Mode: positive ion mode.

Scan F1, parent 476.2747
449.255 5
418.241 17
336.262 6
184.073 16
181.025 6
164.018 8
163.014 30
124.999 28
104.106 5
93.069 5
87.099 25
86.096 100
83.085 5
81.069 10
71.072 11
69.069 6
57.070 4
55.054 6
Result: A weak lead: LPE 18:3, C23H42NO7P, [M+H]+. A better scan would help confirm this. Eluted at 777 s.

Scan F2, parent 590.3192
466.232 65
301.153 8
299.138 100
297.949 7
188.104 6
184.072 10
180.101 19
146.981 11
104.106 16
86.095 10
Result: A weak lead: LPC 22:6, C30H50NO7P, [M+Na]+. A better scan would help confirm this. Eluted at 778 s.

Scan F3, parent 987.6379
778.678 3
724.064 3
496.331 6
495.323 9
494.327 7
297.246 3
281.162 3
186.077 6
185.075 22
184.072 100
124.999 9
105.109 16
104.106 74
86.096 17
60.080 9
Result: Assigned ions: 184.072 C5H15NO4P+, 124.999 C2H6O4P+, 104.106 C5H14NO+, 86.096 C5H12N+, 60.080 C3H10N+. Ion formula probably C48H97N2O14P2+. Eluted at 780 s.

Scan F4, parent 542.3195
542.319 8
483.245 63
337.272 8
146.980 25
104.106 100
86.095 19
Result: Mass differences fit C3H9N to 483.245. Peaks explained: 483.245 C23H41NaO7P+, 146.980 C2H5NaO4P+, 104.106 C5H14NO+, 86.095 C5H12N+. Likely formula C26H50NO7P ([M+Na]+, ion C26H50NNaO7P+). Eluted at 785 s.

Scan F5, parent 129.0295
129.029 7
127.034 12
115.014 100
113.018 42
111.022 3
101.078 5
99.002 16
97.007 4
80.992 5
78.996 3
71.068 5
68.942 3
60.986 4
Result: Reads as magnesium adduct ion (MgC6H5N2+). Eluted at 775 s.

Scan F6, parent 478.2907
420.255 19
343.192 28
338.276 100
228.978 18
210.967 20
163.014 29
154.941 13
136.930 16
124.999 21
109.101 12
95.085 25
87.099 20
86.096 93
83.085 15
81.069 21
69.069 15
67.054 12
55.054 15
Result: Main product ions: 163.014 C5H8O4P+, 124.999 C2H6O4P+, 95.085 C7H11+, 86.096 C5H12N+, 83.085 C6H11+, 81.069 C6H9+. Ion formula probably C23H45NO7P+. Eluted at 781 s.

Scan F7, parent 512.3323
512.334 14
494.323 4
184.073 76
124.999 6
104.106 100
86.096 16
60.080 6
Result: Assigned ions: 184.073 C5H15NO4P+, 124.999 C2H6O4P+, 104.106 C5H14NO+, 86.096 C5H12N+, 60.080 C3H10N+. A weak lead: LPC 16:0;O, C24H50NO8P, [M+H]+. Eluted at 775 s.

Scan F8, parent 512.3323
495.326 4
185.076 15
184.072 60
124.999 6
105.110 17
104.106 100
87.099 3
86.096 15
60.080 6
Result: Assigned ions: 184.072 C5H15NO4P+, 124.999 C2H6O4P+, 104.106 C5H14NO+, 86.096 C5H12N+, 60.080 C3H10N+. A weak lead: LPC 16:0;O, C24H50NO8P, [M+H]+. Eluted at 777 s.

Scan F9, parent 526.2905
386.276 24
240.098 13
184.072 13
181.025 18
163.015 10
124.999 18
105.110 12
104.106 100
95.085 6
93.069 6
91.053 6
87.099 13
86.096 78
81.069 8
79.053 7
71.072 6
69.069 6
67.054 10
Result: Likely formula C27H44NO7P ([M+H]+, ion C27H45NO7P+). A better scan would help confirm this. Eluted at 778 s.

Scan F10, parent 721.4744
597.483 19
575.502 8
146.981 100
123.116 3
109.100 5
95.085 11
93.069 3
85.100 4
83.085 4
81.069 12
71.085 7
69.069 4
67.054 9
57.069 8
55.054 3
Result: Ion formula probably C39H71NaO8P+. Another ion of the same compound would help confirm this. Eluted at 778 s.

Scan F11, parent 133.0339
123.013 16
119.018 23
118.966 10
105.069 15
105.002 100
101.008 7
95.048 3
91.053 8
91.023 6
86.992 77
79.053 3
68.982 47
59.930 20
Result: Reads as magnesium adduct ion (MgC3H9O4+). Eluted at 774 s.

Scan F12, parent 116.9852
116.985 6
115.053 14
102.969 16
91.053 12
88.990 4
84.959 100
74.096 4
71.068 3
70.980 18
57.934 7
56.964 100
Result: Reads as inorganic or metal-containing ion. Eluted at 781 s.

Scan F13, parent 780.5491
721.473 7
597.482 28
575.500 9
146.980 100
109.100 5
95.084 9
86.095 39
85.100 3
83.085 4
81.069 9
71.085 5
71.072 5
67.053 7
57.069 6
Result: Fragment formulas: 146.980 C2H5NaO4P+, 86.095 C5H12N+. Likely formula C42H80NO8P ([M+Na]+, ion C42H80NNaO8P+). Eluted at 780 s.

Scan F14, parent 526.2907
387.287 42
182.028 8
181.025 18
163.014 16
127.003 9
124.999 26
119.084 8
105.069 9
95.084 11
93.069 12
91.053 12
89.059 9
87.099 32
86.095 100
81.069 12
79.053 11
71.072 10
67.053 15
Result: Likely formula C27H44NO7P ([M+H]+, ion C27H45NO7P+). A better scan would help confirm this. Eluted at 782 s.

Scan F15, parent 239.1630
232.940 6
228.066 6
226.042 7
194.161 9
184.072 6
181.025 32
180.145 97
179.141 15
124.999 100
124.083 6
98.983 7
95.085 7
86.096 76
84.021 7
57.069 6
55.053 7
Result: Mass differences fit C2H4O2 to 179.141. Fragments with one fitting formula: 95.085 C7H11+, 86.096 C5H12N+, 55.053 C4H7+. No confident formula. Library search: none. Eluted at 777 s.

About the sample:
Sample origin: Homo sapiens
Acquired on: Orbitrap Fusion Lumos
Method: C18 HSS T3, positive mode
Material: plasma (NIST SRM 1950)
Extract: cold ethanol protein precipitation
Project: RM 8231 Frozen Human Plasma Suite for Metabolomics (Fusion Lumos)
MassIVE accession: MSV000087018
